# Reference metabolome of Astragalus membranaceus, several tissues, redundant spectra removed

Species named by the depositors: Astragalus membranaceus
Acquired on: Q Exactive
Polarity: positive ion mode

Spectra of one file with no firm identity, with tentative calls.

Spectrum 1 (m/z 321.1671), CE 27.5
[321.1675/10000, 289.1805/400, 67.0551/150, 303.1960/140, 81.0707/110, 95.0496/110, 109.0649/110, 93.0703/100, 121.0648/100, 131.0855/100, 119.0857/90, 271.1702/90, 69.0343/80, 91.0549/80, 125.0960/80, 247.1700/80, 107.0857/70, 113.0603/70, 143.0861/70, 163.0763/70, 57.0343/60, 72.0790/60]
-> Tentative composition C16H26NaO5+. This spectrum alone may not be enough to confirm it. Confidence 0.56.
Peak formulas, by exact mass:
- 321.1675 = C16H26NaO5+ (precursor)
- 247.1700 = C16H23O2+ (loss of H3NaO3)
- 163.0763 = C10H11O2+ (loss of C6H15NaO3)
- 143.0861 = C11H11+ (loss of C5H15NaO5)
- 131.0855 = C10H11+ (loss of C6H15NaO5)
- 125.0960 = C8H13O+ (loss of C8H13NaO4)
- 121.0648 = C8H9O+
- 119.0857 = C9H11+
- 113.0603 = C6H9O2+
- 109.0649 = C7H9O+
- 107.0857 = C8H11+
- 95.0496 = C6H7O+
- 93.0703 = C7H9+
- 91.0549 = C7H7+
- 81.0707 = C6H9+
- 69.0343 = C4H5O+
- 67.0551 = C5H7+
- 57.0343 = C3H5O+

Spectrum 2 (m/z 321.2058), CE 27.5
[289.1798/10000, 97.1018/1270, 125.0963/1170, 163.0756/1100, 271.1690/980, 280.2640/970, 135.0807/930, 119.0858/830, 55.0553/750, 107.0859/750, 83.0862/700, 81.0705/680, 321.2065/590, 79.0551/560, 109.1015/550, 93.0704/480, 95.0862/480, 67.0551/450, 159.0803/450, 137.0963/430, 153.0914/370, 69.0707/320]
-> C19H29O4+; most likely C19H28O4 as [M+H]+. No structure assigned. Confidence 0.78.
Peak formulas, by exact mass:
- 321.2065 = C19H29O4+ (precursor)
- 289.1798 = C18H25O3+ (loss of CH4O)
- 271.1690 = C18H23O2+ (loss of CH6O2)
- 163.0756 = C10H11O2+ (loss of C9H18O2)
- 159.0803 = C11H11O+ (loss of C8H18O3)
- 137.0963 = C9H13O+ (loss of C10H16O3)
- 135.0807 = C9H11O+ (loss of C10H18O3)
- 125.0963 = C8H13O+ (loss of C11H16O3)
- 119.0858 = C9H11+
- 109.1015 = C8H13+
- 107.0859 = C8H11+
- 97.1018 = C7H13+
- 95.0862 = C7H11+
- 93.0704 = C7H9+
- 83.0862 = C6H11+
- 81.0705 = C6H9+
- 79.0551 = C6H7+
- 67.0551 = C5H7+
- 55.0553 = C4H7+
Chance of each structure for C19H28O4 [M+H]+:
- CCC1=C(C=CC(=O)CCCCCCCC(=O)OC)CCC1=O, p=0.34
- not listed, p=0.66

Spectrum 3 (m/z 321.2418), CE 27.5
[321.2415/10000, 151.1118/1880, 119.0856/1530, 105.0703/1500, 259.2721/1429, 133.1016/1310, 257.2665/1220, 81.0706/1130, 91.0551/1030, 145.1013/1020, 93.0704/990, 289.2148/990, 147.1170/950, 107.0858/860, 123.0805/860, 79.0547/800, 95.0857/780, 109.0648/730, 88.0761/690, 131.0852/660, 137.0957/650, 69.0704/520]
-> Small ions: 151.1118 C10H15O+, 147.1170 C11H15+, 145.1013 C11H13+, 133.1016 C10H13+, 131.0852 C10H11+, 123.0805 C8H11O+, 119.0856 C9H11+, 109.0648 C7H9O+, 107.0858 C8H11+, 105.0703 C8H9+, 95.0857 C7H11+, 93.0704 C7H9+, 88.0761 C4H10NO+, 79.0547 C6H7+, 69.0704 C5H9+.

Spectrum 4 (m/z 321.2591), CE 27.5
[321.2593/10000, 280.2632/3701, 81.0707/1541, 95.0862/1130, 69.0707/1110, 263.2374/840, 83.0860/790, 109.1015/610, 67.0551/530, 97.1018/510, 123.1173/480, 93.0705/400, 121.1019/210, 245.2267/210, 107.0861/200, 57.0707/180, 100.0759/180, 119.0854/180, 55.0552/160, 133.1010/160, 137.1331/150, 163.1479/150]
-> Small ions: 123.1173 C9H15+, 121.1019 C9H13+, 109.1015 C8H13+, 107.0861 C8H11+, 97.1018 C7H13+, 95.0862 C7H11+, 93.0705 C7H9+, 83.0860 C6H11+.

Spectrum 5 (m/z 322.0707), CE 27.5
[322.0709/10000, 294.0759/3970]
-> Tentative composition C18H12NO5+. Confidence 0.84.
Peak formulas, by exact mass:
- 322.0709 = C18H12NO5+ (precursor)
- 294.0759 = C17H12NO4+ (loss of CO)

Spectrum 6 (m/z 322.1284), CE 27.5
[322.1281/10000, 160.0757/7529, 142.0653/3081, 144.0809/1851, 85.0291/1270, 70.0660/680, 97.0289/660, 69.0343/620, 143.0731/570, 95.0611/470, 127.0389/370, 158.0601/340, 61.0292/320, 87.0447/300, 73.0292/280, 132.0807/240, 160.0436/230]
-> C16H20NO6+; most likely C16H19NO6 as [M+H]+. No structure assigned. Confidence 0.86.
Peak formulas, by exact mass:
- 322.1281 = C16H20NO6+ (precursor)
- 160.0757 = C10H10NO+ (loss of C6H10O5)
- 158.0601 = C10H8NO+ (loss of C6H12O5)
- 144.0809 = C10H10N+ (loss of C6H10O6)
- 142.0653 = C10H8N+ (loss of C6H12O6)
- 127.0389 = C6H7O3+ (loss of C10H13NO3)
- 97.0289 = C5H5O2+
- 85.0291 = C4H5O2+
- 70.0660 = C4H8N+
- 69.0343 = C4H5O+
- 61.0292 = C2H5O2+

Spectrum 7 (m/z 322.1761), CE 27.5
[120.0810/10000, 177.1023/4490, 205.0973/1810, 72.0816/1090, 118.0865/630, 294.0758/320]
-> Likely Gly-Phe-Val, CC(C)C(NC(=O)C(Cc1ccccc1)NC(=O)CN)C(=O)O or a close isomer (C16H23N3O4, [M+H]+). Class: Carboxylic acids and derivatives. Confidence 0.74.
Peak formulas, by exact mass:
- 205.0973 = C11H13N2O2+ (loss of C5H11NO2)
- 177.1023 = C10H13N2O+ (loss of C6H11NO3)
- 120.0810 = C8H10N+
- 118.0865 = C5H12NO2+
- 72.0816 = C4H10N+
Chance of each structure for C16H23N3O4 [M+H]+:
- Gly-Phe-Val, CC(C)C(NC(=O)C(Cc1ccccc1)NC(=O)CN)C(=O)O, p=0.74
- not listed, p=0.26

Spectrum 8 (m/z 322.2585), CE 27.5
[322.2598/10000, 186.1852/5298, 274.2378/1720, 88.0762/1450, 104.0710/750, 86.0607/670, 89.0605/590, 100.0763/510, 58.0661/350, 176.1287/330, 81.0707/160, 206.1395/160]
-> Tentative composition C16H36NO5+. This spectrum alone may not be enough to confirm it. Confidence 0.53.
Peak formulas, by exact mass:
- 322.2598 = C16H36NO5+ (precursor)
- 274.2378 = C15H32NO3+ (loss of CH4O2)
- 186.1852 = C11H24NO+ (loss of C5H12O4)
- 176.1287 = C8H18NO3+ (loss of C8H18O2)
- 89.0605 = C4H9O2+

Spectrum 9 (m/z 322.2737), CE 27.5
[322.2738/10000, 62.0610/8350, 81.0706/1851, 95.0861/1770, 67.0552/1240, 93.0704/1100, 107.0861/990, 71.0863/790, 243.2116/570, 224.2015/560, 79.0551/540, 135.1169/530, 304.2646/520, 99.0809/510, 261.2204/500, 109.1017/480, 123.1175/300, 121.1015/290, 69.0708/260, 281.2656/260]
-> A weak lead: NAE 18:3, C20H35NO2, [M+H]+. Confidence 0.96.
Peak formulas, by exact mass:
- 322.2738 = C20H36NO2+ (precursor)
- 304.2646 = C20H34NO+ (loss of H2O)
- 243.2116 = C18H27+ (loss of C2H9NO2)
- 224.2015 = C14H26NO+ (loss of C6H10O)
- 135.1169 = C10H15+ (loss of C10H21NO2)
- 109.1017 = C8H13+
- 107.0861 = C8H11+
- 99.0809 = C6H11O+
- 95.0861 = C7H11+
- 93.0704 = C7H9+
- 81.0706 = C6H9+
- 79.0551 = C6H7+
- 71.0863 = C5H11+
- 67.0552 = C5H7+
- 62.0610 = C2H8NO+

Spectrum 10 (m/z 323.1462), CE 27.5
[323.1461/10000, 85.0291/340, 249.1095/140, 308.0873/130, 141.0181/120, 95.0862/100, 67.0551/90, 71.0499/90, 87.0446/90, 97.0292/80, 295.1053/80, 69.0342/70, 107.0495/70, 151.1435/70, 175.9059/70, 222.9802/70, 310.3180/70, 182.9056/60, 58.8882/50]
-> Tentative composition C15H24NaO6+. Confidence 0.81.
Peak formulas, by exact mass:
- 323.1461 = C15H24NaO6+ (precursor)
- 249.1095 = C12H18NaO4+ (loss of C3H6O2)
- 141.0181 = C6H5O4+ (loss of C9H19NaO2)
- 107.0495 = C7H7O+
- 97.0292 = C5H5O2+
- 95.0862 = C7H11+
- 87.0446 = C4H7O2+
- 85.0291 = C4H5O2+
- 71.0499 = C4H7O+
- 69.0342 = C4H5O+
- 67.0551 = C5H7+

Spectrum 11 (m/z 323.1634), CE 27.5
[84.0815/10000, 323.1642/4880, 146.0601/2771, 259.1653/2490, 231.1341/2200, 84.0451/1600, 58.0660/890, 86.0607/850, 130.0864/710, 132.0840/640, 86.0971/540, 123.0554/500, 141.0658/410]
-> Tentative composition C13H27N2O5S+. Confidence 0.81.
Peak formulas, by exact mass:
- 323.1642 = C13H27N2O5S+ (precursor)
- 259.1653 = C12H23N2O4+ (loss of CH4OS)
- 231.1341 = C10H19N2O4+ (loss of C3H8OS)
- 146.0601 = C9H8NO+ (loss of C4H19NO4S)
- 141.0658 = C6H9N2O2+ (loss of C7H18O3S)
- 132.0840 = C6H14NS+ (loss of C7H13NO5)
- 130.0864 = C6H12NO2+ (loss of C7H15NO3S)
- 123.0554 = C6H7N2O+
- 86.0971 = C5H12N+
- 86.0607 = C4H8NO+
- 84.0815 = C5H10N+
- 84.0451 = C4H6NO+
- 58.0660 = C3H8N+

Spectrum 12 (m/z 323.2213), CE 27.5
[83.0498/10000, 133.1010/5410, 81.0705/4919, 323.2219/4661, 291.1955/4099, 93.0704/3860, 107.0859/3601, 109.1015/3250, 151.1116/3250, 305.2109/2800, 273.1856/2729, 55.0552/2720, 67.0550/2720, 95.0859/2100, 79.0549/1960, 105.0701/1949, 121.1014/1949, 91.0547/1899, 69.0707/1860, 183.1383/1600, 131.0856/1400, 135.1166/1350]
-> A weak lead: FA 18:4;O2 methyl ester, C19H30O4, [M+H]+. Confidence 0.51.
Peak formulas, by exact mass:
- 323.2219 = C19H31O4+ (precursor)
- 305.2109 = C19H29O3+ (loss of H2O)
- 291.1955 = C18H27O3+ (loss of CH4O)
- 273.1856 = C18H25O2+ (loss of CH6O2)
- 183.1383 = C11H19O2+ (loss of C8H12O2)
- 151.1116 = C10H15O+ (loss of C9H16O3)
- 135.1166 = C10H15+ (loss of C9H16O4)
- 133.1010 = C10H13+ (loss of C9H18O4)
- 131.0856 = C10H11+ (loss of C9H20O4)
- 121.1014 = C9H13+
- 109.1015 = C8H13+
- 107.0859 = C8H11+
- 105.0701 = C8H9+
- 95.0859 = C7H11+
- 93.0704 = C7H9+
- 91.0547 = C7H7+
- 83.0498 = C5H7O+
- 81.0705 = C6H9+
- 79.0549 = C6H7+
- 69.0707 = C5H9+
- 67.0550 = C5H7+
- 55.0552 = C4H7+

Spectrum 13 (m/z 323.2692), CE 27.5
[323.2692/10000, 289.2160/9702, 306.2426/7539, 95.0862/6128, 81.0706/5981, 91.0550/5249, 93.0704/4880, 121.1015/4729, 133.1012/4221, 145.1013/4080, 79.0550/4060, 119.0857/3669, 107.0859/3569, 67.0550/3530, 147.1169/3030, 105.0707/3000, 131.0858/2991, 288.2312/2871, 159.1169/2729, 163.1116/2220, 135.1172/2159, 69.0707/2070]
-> Tentative composition C19H35N2O2+. Confidence 0.69.
Peak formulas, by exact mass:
- 323.2692 = C19H35N2O2+ (precursor)
- 306.2426 = C19H32NO2+ (loss of NH3)
- 163.1116 = C11H15O+ (loss of C8H20N2O)
- 159.1169 = C12H15+ (loss of C7H20N2O2)
- 147.1169 = C11H15+ (loss of C8H20N2O2)
- 145.1013 = C11H13+ (loss of C8H22N2O2)
- 135.1172 = C10H15+ (loss of C9H20N2O2)
- 133.1012 = C10H13+ (loss of C9H22N2O2)
- 131.0858 = C10H11+ (loss of C9H24N2O2)
- 121.1015 = C9H13+
- 119.0857 = C9H11+
- 107.0859 = C8H11+
- 105.0707 = C8H9+
- 95.0862 = C7H11+
- 93.0704 = C7H9+
- 91.0550 = C7H7+
- 81.0706 = C6H9+
- 79.0550 = C6H7+
- 69.0707 = C5H9+
- 67.0550 = C5H7+

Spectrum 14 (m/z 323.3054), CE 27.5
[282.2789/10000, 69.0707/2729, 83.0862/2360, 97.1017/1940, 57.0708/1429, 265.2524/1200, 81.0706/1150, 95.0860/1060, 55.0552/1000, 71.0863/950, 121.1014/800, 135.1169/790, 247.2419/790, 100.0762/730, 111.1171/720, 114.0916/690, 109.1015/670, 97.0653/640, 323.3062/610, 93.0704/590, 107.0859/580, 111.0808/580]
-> Formula candidates: C20H39N2O+ (79% of fragment height). The first would be C20H38N2O as [M+H]+. Under C20H39N2O+: main product ions: 282.2789 C18H36NO+, 265.2524 C18H33O+, 247.2419 C18H31+, 135.1169 C10H15+, 121.1014 C9H13+, 114.0916 C6H12NO+, 111.1171 C8H15+, 111.0808 C7H11O+, 109.1015 C8H13+, 107.0859 C8H11+, 100.0762 C5H10NO+, 97.1017 C7H13+, 97.0653 C6H9O+, 95.0860 C7H11+, 93.0704 C7H9+, 83.0862 C6H11+, 81.0706 C6H9+, 71.0863 C5H11+, 69.0707 C5H9+, 57.0708 C4H9+, 55.0552 C4H7+.

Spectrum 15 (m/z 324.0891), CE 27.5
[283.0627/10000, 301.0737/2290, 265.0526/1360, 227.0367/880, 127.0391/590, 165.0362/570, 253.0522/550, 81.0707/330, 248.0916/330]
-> Probably not a sample metabolite as such: iron adduct ion, FeC14H22NO4+. Confidence 0.69.

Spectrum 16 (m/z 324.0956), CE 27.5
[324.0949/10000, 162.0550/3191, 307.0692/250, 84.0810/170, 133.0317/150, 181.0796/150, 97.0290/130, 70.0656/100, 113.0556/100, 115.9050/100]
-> Formula candidates: C15H15N3NaO4+ (69% of fragment height). The first would be C15H15N3O4 as [M+Na]+. Under C15H15N3NaO4+: fragment formulas: 307.0692 C15H12N2NaO4+, 162.0550 C9H8NO2+, 97.0290 C5H5O2+, 84.0810 C5H10N+.

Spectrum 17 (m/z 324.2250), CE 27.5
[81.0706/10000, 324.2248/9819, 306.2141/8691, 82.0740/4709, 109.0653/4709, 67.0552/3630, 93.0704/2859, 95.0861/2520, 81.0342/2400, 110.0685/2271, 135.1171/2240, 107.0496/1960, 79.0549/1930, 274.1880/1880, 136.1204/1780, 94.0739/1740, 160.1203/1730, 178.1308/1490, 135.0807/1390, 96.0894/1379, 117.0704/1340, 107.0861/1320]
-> Losses from the precursor: H2O to 306.2141. Small ions: 117.0704 C9H9+, 109.0653 C7H9O+, 107.0861 C8H11+, 107.0496 C7H7O+, 95.0861 C7H11+, 93.0704 C7H9+, 79.0549 C6H7+.

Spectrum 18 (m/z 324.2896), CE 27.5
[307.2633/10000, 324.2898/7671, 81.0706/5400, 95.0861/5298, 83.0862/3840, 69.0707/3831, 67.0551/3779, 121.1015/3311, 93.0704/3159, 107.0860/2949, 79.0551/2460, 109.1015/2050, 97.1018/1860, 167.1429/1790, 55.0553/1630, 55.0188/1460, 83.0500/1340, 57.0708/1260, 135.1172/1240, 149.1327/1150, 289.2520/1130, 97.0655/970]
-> C20H38NO2+; most likely C20H34O2 as [M+NH4]+. No structure assigned. Confidence 0.84.
Peak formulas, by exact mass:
- 324.2898 = C20H38NO2+ (precursor)
- 307.2633 = C20H35O2+ (loss of NH3)
- 289.2520 = C20H33O+ (loss of H2O + NH3)
- 167.1429 = C11H19O+ (loss of C9H19NO)
- 149.1327 = C11H17+ (loss of C9H21NO2)
- 135.1172 = C10H15+ (loss of C10H23NO2)
- 121.1015 = C9H13+
- 109.1015 = C8H13+
- 107.0860 = C8H11+
- 97.1018 = C7H13+
- 97.0655 = C6H9O+
- 95.0861 = C7H11+
- 93.0704 = C7H9+
- 83.0862 = C6H11+
- 83.0500 = C5H7O+
- 81.0706 = C6H9+
- 79.0551 = C6H7+
- 69.0707 = C5H9+
- 67.0551 = C5H7+
- 57.0708 = C4H9+
- 55.0553 = C4H7+
- 55.0188 = C3H3O+

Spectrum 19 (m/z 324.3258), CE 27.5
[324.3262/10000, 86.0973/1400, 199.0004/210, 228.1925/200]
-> Tentatively 1-piperidin-1-ylhexadecan-1-one, CCCCCCCCCCCCCCCC(=O)N1CCCCC1 or a related isomer (C21H41NO, [M+H]+). Confidence 0.53.
Peak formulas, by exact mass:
- 324.3262 = C21H42NO+ (precursor)
- 86.0973 = C5H12N+
Chance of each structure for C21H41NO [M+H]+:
- 1-piperidin-1-ylhexadecan-1-one, CCCCCCCCCCCCCCCC(=O)N1CCCCC1, p=0.53
- not listed, p=0.47

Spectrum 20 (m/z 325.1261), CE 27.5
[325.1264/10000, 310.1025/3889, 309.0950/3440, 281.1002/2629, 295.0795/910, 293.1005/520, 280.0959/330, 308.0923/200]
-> Formula candidates: C14H22NaO7+ (84% of fragment height). Losses from the precursor: CH4O to 293.1005.

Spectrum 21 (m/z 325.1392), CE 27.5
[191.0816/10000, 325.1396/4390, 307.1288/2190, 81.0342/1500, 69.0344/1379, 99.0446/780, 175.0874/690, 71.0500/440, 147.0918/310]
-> Likely Quinoxalinedione + 2Methyl +, Cc1cc2[nH]c(=O)c(=O)n(CC(O)C(O)C(O)CO)c2cc1C (C15H20N2O6, [M+H]+). Confidence 0.84.
Peak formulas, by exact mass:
- 325.1396 = C15H21N2O6+ (precursor)
- 307.1288 = C15H19N2O5+ (loss of H2O)
- 191.0816 = C10H11N2O2+ (loss of C5H10O4)
- 175.0874 = C10H11N2O+ (loss of C5H10O5)
- 99.0446 = C5H7O2+
- 81.0342 = C5H5O+
- 71.0500 = C4H7O+
- 69.0344 = C4H5O+
Chance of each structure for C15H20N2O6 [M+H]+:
- Quinoxalinedione + 2Methyl +, Cc1cc2[nH]c(=O)c(=O)n(CC(O)C(O)C(O)CO)c2cc1C, p=0.84
- not listed, p=0.16

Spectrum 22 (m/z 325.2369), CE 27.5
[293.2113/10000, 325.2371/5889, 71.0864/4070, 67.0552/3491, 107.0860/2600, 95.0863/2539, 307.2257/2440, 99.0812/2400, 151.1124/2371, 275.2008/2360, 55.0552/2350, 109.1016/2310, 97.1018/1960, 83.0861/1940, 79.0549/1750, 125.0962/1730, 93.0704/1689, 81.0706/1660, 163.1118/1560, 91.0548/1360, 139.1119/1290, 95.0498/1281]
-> A weak lead: FA 18:3;O2 methyl ester, C19H32O4, [M+H]+. Confidence 0.62.
Peak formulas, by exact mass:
- 325.2371 = C19H33O4+ (precursor)
- 293.2113 = C18H29O3+ (loss of CH4O)
- 275.2008 = C18H27O2+ (loss of CH6O2)
- 163.1118 = C11H15O+ (loss of C8H18O3)
- 151.1124 = C10H15O+ (loss of C9H18O3)
- 139.1119 = C9H15O+ (loss of C10H18O3)
- 125.0962 = C8H13O+
- 109.1016 = C8H13+
- 107.0860 = C8H11+
- 99.0812 = C6H11O+
- 97.1018 = C7H13+
- 95.0863 = C7H11+
- 95.0498 = C6H7O+
- 93.0704 = C7H9+
- 91.0548 = C7H7+
- 83.0861 = C6H11+
- 81.0706 = C6H9+
- 79.0549 = C6H7+
- 71.0864 = C5H11+
- 67.0552 = C5H7+
- 55.0552 = C4H7+
